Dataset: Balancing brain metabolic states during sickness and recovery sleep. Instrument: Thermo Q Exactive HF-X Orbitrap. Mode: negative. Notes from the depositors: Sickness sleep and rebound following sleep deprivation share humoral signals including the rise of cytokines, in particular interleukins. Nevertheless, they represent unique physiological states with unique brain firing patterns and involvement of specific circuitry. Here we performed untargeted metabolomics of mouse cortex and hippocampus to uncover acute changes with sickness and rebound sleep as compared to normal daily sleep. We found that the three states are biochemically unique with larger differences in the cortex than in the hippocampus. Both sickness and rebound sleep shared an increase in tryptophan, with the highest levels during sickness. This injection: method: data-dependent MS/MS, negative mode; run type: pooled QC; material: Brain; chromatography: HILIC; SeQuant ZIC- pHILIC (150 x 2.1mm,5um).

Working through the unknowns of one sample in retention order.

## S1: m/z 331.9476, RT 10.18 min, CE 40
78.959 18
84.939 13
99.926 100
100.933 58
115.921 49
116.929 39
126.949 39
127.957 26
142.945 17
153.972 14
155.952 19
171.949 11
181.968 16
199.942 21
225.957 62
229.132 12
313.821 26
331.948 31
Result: Likely inorganic or metal-containing ion.

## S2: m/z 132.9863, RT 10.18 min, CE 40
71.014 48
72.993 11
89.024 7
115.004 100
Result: No annotation. The spectrum may be mixed.

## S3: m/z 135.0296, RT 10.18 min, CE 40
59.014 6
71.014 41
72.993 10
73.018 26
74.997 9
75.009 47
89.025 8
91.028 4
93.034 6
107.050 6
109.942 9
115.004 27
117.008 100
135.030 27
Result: Ion formula C4H7O5-; adduct and structure open. The spectrum may be mixed.

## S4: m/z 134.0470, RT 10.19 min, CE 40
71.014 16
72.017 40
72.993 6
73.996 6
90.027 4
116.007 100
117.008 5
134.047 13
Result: Ion formula probably C5H4N5-. This spectrum alone may not be enough to confirm it. Some main peaks are unassigned, so the spectrum may be mixed. The spectrum may be mixed.

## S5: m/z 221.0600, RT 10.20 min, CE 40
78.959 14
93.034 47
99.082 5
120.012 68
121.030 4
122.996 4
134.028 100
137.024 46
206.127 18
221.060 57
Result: Tentatively Cystathionine, NC(CCSCC(N)C(=O)O)C(=O)O or a related isomer (C7H14N2O4S, [M-H]-). Likely class: Carboxylic acids and derivatives.
Peak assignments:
93.034 C6H5O-
99.082 C6H11O-
120.012 C3H6NO2S-
121.030 C7H5O2-
134.028 C4H8NO2S- (C3H5NO2 lost)
137.024 C7H5O3- (H8N2OS lost)
221.060 C7H13N2O4S- precursor
Structure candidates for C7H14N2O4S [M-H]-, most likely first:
47% Cystathionine, NC(CCSCC(N)C(=O)O)C(=O)O
53% other

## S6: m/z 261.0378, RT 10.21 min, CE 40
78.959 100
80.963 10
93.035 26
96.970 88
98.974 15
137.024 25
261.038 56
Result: Tentatively Sorbitol-6-phosphate, O=P(O)(O)OCC(O)C(O)C(O)C(O)CO (C6H15O9P, [M-H]-). Likely class: Organic phosphoric acids and derivatives.
Peak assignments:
78.959 O3P-
93.035 C6H5O-
96.970 H2O4P-
261.038 C6H14O9P- precursor
Structure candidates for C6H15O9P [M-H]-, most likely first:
61% Sorbitol-6-phosphate, O=P(O)(O)OCC(O)C(O)C(O)C(O)CO
5% glucitol 3-phosphate, O=P(O)(O)OC(C(O)CO)C(O)C(O)CO
3% [(2R,3S,4R,5R)-1,2,3,4,5,6-hexahydroxyhexyl]phosphonic acid, O=P(O)(O)C(O)C(O)C(O)C(O)C(O)CO
31% other

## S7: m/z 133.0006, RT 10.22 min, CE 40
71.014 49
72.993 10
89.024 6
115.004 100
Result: No annotation. The spectrum may be mixed.

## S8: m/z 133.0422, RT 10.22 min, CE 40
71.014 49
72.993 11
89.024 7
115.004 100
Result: No annotation. The spectrum may be mixed.

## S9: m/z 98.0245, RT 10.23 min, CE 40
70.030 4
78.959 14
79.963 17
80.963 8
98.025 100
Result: C4H4NO2-; most likely C4H5NO2 as [M-H]-. No structure assigned.

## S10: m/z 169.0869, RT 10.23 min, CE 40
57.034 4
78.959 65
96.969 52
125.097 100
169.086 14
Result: Mass differences fit CO2 to 125.097.

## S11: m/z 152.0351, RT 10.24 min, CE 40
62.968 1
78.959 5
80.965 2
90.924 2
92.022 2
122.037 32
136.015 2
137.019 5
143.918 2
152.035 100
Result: Ion formula C7H6NO3-; adduct and structure open. A better scan would help confirm this.

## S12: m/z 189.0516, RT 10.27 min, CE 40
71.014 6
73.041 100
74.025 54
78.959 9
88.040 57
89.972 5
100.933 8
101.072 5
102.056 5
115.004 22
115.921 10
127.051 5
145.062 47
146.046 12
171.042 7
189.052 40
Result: Likely Glycyl-dl-aspartic acid, NCC(=O)NC(CC(=O)O)C(=O)O or a close isomer (C6H10N2O5, [M-H]-). Likely class: Carboxylic acids and derivatives.
Peak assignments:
71.014 C3H3O2-
73.041 C2H5N2O-
74.025 C2H4NO2-
88.040 C3H6NO2-
101.072 C4H9N2O- (C2O4 lost)
102.056 C4H8NO2- (C2HNO3 lost)
115.004 C4H3O4- (C2H6N2O lost)
127.051 C5H7N2O2- (CH2O3 lost)
145.062 C5H9N2O3- (CO2 lost)
146.046 C5H8NO4- (HNCO lost)
171.042 C6H7N2O4- (H2O lost)
189.052 C6H9N2O5- precursor
Structure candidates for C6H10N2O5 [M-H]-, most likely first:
73% Glycyl-dl-aspartic acid, NCC(=O)NC(CC(=O)O)C(=O)O
27% other

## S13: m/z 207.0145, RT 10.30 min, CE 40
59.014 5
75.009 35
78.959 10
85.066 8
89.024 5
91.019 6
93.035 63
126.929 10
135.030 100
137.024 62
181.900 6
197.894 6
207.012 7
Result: C6H7O8-; most likely C6H8O8 as [M-H]-. No structure assigned.

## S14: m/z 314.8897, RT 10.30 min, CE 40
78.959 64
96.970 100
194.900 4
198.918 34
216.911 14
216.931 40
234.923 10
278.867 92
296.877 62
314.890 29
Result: Likely inorganic or metal-containing ion. The spectrum may be mixed.

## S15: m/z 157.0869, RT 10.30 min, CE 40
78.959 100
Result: Ion formula probably C8H13O3-. The spectrum may be mixed.
